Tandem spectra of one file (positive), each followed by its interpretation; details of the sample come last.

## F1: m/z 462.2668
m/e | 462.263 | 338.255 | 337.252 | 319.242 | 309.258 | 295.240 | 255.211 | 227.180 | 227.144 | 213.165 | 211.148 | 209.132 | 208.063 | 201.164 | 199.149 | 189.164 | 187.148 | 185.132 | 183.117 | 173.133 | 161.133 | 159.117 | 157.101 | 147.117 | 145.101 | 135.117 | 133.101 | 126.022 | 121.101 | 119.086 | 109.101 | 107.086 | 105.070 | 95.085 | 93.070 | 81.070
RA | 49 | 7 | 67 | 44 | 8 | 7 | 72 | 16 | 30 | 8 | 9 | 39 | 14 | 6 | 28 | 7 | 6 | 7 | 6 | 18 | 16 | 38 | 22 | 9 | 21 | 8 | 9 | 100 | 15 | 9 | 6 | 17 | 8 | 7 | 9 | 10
ion | C26H40NO4S+ (precursor) | - | C24H33O+ | C24H31+ | C23H33+ | - | C19H27+ | C17H23+ | C16H19O+ | C16H21+ | C16H19+ | C16H17+ | C7H14NO4S+ | C15H21+ | C15H19+ | C14H21+ | C14H19+ | C14H17+ | C14H15+ | C13H17+ | C12H17+ | C12H15+ | C12H13+ | C11H15+ | C11H13+ | C10H15+ | C10H13+ | C2H8NO3S+ | C9H13+ | C9H11+ | C8H13+ | C8H11+ | C8H9+ | C7H11+ | C7H9+ | C6H9+
Best ion formula, uncertain: C26H40NO4S+. Estimated probability 0.64. RT 4.1 min.

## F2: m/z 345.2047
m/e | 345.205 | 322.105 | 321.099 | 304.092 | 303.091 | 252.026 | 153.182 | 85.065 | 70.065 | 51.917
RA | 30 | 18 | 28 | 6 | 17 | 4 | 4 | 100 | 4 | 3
ion | C21H29O4+ (precursor) | - | - | - | - | - | - | C5H9O+ | - | -
The ion is C21H29O4+. A better scan would help confirm this. Estimated probability 0.96. RT 4.0 min.

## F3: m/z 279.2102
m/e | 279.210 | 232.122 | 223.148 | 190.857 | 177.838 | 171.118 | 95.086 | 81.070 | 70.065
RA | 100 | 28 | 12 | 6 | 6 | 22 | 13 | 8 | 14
Precursor loses C4H8 to 223.148. By mass alone: 95.086 C7H11+, 81.070 C6H9+, 70.065 C4H8N+. Formula: undetermined. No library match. RT 4.2 min.

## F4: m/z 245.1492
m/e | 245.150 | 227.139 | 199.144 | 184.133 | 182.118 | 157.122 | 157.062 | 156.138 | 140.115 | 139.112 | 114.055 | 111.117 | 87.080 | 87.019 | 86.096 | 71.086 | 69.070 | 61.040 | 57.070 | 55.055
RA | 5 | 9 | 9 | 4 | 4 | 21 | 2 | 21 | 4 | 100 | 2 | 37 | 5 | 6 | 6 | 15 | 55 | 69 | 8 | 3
ion | C11H21N2O4+ (precursor) | C11H19N2O3+ | C10H19N2O2+ | C10H18NO2+ | - | C9H17O2+ | - | C9H18NO+ | - | C9H15O+ | - | C8H15+ | C5H11O+ | C2H3N2O2+ | C5H12N+ | C5H11+ | C5H9+ | - | C4H9+ | -
Tentatively 2-(carbamoylcarbamoyl)-2-ethyl-3-methylhexanoic acid, CCCC(C)C(CC)(C(=O)O)C(=O)NC(N)=O (C11H20N2O4, [M+H]+). Likely class: Carboxylic acids and derivatives. Estimated probability 0.67. RT 4.2 min.
Candidates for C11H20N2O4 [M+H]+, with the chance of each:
  2-(carbamoylcarbamoyl)-2-ethyl-3-methylhexanoic acid, CCCC(C)C(CC)(C(=O)O)C(=O)NC(N)=O 67%
  other 33%

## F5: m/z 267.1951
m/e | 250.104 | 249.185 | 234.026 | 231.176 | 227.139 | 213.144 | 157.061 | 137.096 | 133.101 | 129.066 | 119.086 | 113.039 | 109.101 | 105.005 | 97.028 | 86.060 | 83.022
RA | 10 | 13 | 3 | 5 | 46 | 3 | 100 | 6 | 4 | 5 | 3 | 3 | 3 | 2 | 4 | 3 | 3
Best ion formula, uncertain: C16H27O3+. Much of the strong signal is not assigned to this ion. RT 4.5 min.

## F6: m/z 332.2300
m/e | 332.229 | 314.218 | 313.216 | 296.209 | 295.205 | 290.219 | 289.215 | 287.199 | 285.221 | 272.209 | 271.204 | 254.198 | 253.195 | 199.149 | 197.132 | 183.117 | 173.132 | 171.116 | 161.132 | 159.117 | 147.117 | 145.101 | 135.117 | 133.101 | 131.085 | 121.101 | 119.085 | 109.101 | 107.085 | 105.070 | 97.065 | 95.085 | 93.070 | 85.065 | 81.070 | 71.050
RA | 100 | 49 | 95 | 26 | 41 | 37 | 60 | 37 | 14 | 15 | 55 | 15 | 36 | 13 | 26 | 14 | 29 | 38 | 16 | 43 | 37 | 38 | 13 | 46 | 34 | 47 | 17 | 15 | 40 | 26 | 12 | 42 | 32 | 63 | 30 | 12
The ion is C21H31O3+. What was isolated is the M+1 isotope of that ion. Estimated probability 0.91. RT 4.1 min.

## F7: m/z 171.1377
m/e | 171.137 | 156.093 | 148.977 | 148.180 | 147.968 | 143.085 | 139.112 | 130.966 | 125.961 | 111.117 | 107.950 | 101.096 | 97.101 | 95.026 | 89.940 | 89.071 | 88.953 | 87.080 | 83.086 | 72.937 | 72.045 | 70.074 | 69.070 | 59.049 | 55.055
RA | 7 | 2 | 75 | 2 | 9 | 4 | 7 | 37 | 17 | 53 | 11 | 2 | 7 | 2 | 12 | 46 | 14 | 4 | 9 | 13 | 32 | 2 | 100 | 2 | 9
The ion is C10H19O2+. Much of the strong signal is not assigned to this ion. RT 4.5 min.

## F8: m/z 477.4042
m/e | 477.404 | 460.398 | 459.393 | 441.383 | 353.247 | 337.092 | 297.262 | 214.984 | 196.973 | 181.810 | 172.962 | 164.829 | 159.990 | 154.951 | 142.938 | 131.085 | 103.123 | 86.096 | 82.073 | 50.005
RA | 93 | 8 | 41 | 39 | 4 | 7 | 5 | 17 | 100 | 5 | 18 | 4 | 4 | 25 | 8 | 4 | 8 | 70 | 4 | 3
Ion C29H53N2O3+, likely [M+H]+ of C29H52N2O3; structure open. RT 4.2 min.

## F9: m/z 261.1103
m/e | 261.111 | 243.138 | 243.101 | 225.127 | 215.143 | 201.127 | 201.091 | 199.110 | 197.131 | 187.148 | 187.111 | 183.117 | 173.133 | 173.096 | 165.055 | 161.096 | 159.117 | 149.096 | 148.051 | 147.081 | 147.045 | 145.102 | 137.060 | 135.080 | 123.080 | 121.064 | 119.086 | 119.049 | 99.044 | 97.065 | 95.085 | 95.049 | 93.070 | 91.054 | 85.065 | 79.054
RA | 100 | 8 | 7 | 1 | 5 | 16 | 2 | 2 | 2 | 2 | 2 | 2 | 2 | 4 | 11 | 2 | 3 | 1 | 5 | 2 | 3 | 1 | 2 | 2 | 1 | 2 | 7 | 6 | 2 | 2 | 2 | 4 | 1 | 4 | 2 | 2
ion | C15H17O4+ (precursor) | - | C15H15O3+ | - | - | - | C13H13O2+ | - | - | - | C13H15O+ | C14H15+ | C13H17+ | C12H13O+ | C9H9O3+ | C11H13O+ | C12H15+ | C10H13O+ | C9H8O2+• | C10H11O+ | C9H7O2+ | C11H13+ | C8H9O2+ | C9H11O+ | C8H11O+ | C8H9O+ | C9H11+ | C8H7O+ | C5H7O2+ | C6H9O+ | C7H11+ | C6H7O+ | C7H9+ | C7H7+ | C5H9O+ | C6H7+
Best ion formula, uncertain: C15H17O4+. May be an in-source fragment. Estimated probability 0.84. RT 4.2 min.

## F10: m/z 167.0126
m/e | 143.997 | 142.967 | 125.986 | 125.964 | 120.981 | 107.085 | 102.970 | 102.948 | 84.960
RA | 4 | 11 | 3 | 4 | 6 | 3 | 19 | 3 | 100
Likely inorganic or metal-containing ion. Estimated probability 0.80. RT 4.5 min.

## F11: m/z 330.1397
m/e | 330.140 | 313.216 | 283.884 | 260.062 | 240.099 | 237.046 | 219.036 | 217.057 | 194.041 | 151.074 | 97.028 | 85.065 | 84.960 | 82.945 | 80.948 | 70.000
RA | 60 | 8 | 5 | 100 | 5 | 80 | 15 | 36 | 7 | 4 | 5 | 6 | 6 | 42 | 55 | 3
Best ion formula, uncertain: C12H20N5O6+. Another ion of the same compound would help confirm this. RT 4.0 min.

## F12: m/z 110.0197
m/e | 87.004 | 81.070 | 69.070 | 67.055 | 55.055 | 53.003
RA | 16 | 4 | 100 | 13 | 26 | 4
Formula: undetermined. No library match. RT 4.2 min.

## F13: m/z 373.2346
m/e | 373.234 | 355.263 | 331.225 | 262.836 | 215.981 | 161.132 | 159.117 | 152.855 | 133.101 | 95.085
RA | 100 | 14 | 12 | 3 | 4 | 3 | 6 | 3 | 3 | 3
ion | C21H34NaO4+ (precursor) | - | C19H32NaO3+ | - | - | C12H17+ | C12H15+ | - | C10H13+ | C7H11+
Best ion formula, uncertain: C21H34NaO4+. A better scan would help confirm this. Estimated probability 0.71. RT 4.3 min.
Candidates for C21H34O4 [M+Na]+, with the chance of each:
  Tetrahydrocorticosterone, CC12CC(O)C3C(CCC4CC(O)CCC43C)C1CCC2C(=O)CO 14%
  other 86%

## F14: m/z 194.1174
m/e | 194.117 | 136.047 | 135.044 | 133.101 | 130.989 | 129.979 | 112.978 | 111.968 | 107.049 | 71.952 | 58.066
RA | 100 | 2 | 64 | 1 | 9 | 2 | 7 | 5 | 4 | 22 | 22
ion | C11H16NO2+ (precursor) | - | C8H7O2+ | - | - | - | - | - | C7H7O+ | - | C3H8N+
Ion C11H16NO2+, likely [M]+ of C11H16NO2; structure open. Estimated probability 0.81. RT 4.1 min.
Candidates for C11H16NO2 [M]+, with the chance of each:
  (4-carboxyphenyl)methyl-trimethylazanium, C[N+](C)(C)Cc1ccc(C(=O)O)cc1 48%
  (3-carboxyphenyl)methyl-trimethylazanium, C[N+](C)(C)Cc1cccc(C(=O)O)c1 3%
  other 49%

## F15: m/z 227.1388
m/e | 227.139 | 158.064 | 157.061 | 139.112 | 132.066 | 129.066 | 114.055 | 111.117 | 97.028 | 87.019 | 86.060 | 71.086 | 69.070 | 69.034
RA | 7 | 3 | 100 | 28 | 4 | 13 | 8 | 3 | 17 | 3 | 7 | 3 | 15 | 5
ion | C11H19N2O3+ (precursor) | - | C6H9N2O3+ | C9H15O+ | - | C5H9N2O2+ | C5H8NO2+ | - | C5H5O2+ | - | C4H8NO+ | - | C5H9+ | C4H5O+
Likely pentobarbital, CCCC(C)C1(CC)C(=O)NC(=O)NC1=O (C11H18N2O3, [M+H]+). Likely class: Diazines. Estimated probability 0.83. RT 4.3 min.
Candidates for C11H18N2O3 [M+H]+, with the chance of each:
  pentobarbital, CCCC(C)C1(CC)C(=O)NC(=O)NC1=O 83%
  5-ethyl-5-pentan-3-yl-1,3-diazinane-2,4,6-trione, CCC(CC)C1(CC)C(=O)NC(=O)NC1=O 4%
  Amobarbital, CCC1(CCC(C)C)C(=O)N=C(O)NC1=O 3%
  other 10%

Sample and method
Organism: Rattus norvegicus
Instrument: Q Exactive
Material: cecum
Extract: 50% MeOH
Setting: site NY
Method: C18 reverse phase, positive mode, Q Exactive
Data set: CMI - SEED - Cecum Metabolomics
Keywords: rat, cecum, SEED, CMI
